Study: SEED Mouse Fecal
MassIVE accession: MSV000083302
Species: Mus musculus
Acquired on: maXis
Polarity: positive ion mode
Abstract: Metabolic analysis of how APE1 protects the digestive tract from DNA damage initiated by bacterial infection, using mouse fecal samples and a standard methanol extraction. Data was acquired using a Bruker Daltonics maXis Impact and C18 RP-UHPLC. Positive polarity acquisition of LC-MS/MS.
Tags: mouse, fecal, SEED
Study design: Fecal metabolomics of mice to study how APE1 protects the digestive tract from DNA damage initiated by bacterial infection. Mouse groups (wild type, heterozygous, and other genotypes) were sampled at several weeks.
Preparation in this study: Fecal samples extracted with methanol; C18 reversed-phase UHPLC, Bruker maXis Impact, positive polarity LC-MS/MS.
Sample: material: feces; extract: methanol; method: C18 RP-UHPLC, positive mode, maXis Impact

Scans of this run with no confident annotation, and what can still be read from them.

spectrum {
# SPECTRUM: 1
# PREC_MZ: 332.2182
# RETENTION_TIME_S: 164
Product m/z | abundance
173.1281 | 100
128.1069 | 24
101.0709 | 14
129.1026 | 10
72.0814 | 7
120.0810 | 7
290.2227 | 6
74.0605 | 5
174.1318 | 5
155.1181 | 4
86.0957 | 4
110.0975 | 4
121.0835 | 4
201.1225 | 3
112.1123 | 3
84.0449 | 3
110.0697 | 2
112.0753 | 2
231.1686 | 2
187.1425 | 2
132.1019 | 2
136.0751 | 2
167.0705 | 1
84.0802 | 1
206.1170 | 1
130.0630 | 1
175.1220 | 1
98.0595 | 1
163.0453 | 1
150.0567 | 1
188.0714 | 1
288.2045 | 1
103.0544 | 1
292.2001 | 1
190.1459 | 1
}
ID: Ion C15H30N3O5+, likely [M+H]+ of C15H29N3O5; structure open.
Assigned peaks: 72.0814 C4H10N+ | 74.0605 C3H8NO+ | 86.0957 C5H12N+ | 101.0709 C4H9N2O+ | 120.0810 C8H10N+ | 128.1069 C7H14NO+ | 129.1026 C6H13N2O+ | 155.1181 C8H15N2O+ | 173.1281 C8H17N2O2+
Chance of each structure for C15H29N3O5 [M+H]+: Thr-Val-Ile, CCC(C)C(NC(=O)C(NC(=O)C(N)C(C)O)C(C)C)C(=O)O (19%) | Thr-Val-Leu, CC(C)CC(NC(=O)C(NC(=O)C(N)C(C)O)C(C)C)C(=O)O (17%) | none of these (64%)

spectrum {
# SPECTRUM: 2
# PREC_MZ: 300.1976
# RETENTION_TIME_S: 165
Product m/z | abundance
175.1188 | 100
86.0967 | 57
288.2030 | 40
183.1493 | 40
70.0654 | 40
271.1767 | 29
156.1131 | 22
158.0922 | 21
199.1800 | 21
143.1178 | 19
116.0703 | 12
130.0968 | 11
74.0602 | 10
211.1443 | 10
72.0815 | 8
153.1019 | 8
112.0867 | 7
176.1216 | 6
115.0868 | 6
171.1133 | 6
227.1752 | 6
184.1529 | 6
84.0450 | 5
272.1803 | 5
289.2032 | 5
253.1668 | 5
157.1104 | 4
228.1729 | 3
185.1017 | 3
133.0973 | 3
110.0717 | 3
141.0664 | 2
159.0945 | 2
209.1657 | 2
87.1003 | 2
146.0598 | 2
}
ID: Ion formula probably C12H30NO7+. This spectrum alone may not be enough to confirm it.

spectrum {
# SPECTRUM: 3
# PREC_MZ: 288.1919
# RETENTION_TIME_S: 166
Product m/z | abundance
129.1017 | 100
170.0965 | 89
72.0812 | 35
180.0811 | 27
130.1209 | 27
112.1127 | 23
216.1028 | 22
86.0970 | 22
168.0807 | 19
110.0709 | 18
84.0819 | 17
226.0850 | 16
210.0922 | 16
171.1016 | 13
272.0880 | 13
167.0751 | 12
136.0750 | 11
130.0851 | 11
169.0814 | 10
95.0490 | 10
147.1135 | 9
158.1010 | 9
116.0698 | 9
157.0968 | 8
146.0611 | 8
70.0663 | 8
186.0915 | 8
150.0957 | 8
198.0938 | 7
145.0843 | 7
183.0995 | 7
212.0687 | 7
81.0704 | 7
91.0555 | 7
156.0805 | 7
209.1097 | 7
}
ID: Ion C13H26N3O4+, likely [M+H]+ of C13H25N3O4; structure open. This scan alone may not settle the call.
Assigned peaks: 70.0663 C4H8N+ | 72.0812 C4H10N+ | 81.0704 C6H9+ | 84.0819 C5H10N+ | 86.0970 C5H12N+ | 91.0555 C7H7+ | 95.0490 C6H7O+ | 110.0709 C5H8N3+ | 112.1127 C7H14N+ | 116.0698 C5H10NO2+ | 129.1017 C6H13N2O+ | 130.0851 C6H12NO2+ | 130.1209 C7H16NO+ | 136.0750 C8H10NO+ | 146.0611 C9H8NO+ | 147.1135 C6H15N2O2+ | 156.0805 C11H10N+ | 157.0968 C7H13N2O2+ | 170.0965 C12H12N+
Chance of each structure for C13H25N3O4 [M+H]+: Val-Gly-Ile, CCC(C)C(NC(=O)CNC(=O)C(N)C(C)C)C(=O)O (7%) | Val-Gly-Leu, CC(C)CC(NC(=O)CNC(=O)C(N)C(C)C)C(=O)O (4%) | none of these (89%)

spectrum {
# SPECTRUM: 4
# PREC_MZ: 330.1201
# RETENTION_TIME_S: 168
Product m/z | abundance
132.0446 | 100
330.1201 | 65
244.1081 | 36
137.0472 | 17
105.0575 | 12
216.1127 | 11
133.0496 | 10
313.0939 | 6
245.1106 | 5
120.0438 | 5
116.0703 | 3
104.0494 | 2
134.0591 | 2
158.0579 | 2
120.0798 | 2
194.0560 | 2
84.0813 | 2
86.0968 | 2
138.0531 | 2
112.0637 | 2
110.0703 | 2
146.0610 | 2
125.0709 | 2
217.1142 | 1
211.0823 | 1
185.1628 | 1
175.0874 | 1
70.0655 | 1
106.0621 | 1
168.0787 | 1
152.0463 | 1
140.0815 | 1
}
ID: Ion formula probably C15H16N5O4+. This scan alone may not settle the call.
Assigned peaks: 120.0438 C7H6NO+ | 132.0446 C8H6NO+ | 216.1127 C12H14N3O+ | 244.1081 C13H14N3O2+ (C2H2N2O2 lost) | 313.0939 C15H13N4O4+ (NH3 lost) | 330.1201 C15H16N5O4+ precursor

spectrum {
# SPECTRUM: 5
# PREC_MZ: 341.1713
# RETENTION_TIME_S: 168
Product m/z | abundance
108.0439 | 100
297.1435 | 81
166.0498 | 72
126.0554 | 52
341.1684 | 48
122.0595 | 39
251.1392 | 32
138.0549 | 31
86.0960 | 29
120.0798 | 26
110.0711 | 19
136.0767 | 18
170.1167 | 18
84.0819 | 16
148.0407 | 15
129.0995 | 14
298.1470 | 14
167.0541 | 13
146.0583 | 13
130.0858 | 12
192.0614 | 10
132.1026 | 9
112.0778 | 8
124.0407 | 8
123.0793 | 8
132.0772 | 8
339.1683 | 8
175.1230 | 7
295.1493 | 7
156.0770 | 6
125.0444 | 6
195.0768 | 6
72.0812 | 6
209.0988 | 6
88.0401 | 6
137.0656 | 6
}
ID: Low-mass fragments fit 88.0401 C3H6NO2+, 86.0960 C5H12N+, 84.0819 C5H10N+, 72.0812 C4H10N+. Candidate ion formulas, none certain: C16H25N2O6+, score 0.10.

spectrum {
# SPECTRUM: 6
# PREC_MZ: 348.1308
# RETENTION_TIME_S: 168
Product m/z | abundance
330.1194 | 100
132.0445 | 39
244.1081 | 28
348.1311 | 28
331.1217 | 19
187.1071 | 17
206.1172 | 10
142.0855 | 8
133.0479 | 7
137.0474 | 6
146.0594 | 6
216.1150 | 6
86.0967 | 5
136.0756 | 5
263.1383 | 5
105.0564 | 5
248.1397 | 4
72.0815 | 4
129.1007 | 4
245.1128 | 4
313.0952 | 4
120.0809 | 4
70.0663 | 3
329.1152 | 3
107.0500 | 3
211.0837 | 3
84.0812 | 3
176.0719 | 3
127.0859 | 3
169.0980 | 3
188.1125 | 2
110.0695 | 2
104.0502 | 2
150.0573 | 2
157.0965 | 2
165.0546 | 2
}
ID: Neutral losses: H2O to 330.1194. Candidate ion formulas, none certain: C20H18N3O3+, score 0.17; C18H19N3NaO3+, score 0.14.

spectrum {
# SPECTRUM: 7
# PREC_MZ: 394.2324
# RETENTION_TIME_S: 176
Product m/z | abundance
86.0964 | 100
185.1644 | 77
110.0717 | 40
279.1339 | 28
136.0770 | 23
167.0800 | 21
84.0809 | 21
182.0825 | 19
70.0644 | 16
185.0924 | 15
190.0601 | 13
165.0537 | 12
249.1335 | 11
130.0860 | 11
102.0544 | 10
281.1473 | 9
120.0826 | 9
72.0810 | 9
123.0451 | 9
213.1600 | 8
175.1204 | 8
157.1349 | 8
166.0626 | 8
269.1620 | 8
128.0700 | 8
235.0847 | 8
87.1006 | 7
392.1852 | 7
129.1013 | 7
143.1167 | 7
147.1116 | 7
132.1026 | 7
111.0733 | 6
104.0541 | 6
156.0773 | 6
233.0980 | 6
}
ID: Tentatively Val-Ile-Tyr, CCC(C)C(NC(=O)C(N)C(C)C)C(=O)NC(Cc1ccc(O)cc1)C(=O)O or a related isomer (C20H31N3O5, [M+H]+). Class: Polypeptides. This scan alone may not settle the call.
Assigned peaks: 70.0644 C4H8N+ | 72.0810 C4H10N+ | 84.0809 C5H10N+ | 86.0964 C5H12N+ | 102.0544 C4H8NO2+ | 110.0717 C5H8N3+ | 123.0451 C7H7O2+ | 128.0700 C6H10NO2+ | 129.1013 C6H13N2O+ | 130.0860 C6H12NO2+ | 132.1026 C6H14NO2+ | 136.0770 C8H10NO+ | 143.1167 C7H15N2O+ | 147.1116 C6H15N2O2+ | 156.0773 C6H10N3O2+ | 165.0537 C9H9O3+ | 167.0800 C8H11N2O2+ | 182.0825 C9H12NO3+ | 185.0924 C8H13N2O3+ | 185.1644 C10H21N2O+ | 190.0601 C9H8N3O2+ | 213.1600 C11H21N2O2+ | 233.0980 C17H13O+ | 269.1620 C17H21N2O+ | 279.1339 C14H19N2O4+ | 281.1473 C14H21N2O4+

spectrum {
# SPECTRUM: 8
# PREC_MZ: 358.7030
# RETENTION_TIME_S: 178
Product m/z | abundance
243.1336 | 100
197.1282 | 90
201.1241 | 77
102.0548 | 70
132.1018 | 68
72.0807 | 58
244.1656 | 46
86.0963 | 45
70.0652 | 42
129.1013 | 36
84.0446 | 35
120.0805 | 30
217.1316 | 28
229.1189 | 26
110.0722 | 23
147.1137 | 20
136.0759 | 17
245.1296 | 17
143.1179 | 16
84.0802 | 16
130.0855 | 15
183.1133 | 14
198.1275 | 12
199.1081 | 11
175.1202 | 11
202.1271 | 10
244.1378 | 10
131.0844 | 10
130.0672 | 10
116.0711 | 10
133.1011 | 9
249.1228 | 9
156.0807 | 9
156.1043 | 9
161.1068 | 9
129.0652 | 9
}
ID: Low-mass fragments fit 156.0807 C11H10N+, 133.1011 C10H13+, 116.0711 C5H10NO2+, 102.0548 C4H8NO2+, 86.0963 C5H12N+, 84.0802 C5H10N+, 84.0446 C4H6NO+, 72.0807 C4H10N+, 70.0652 C4H8N+.
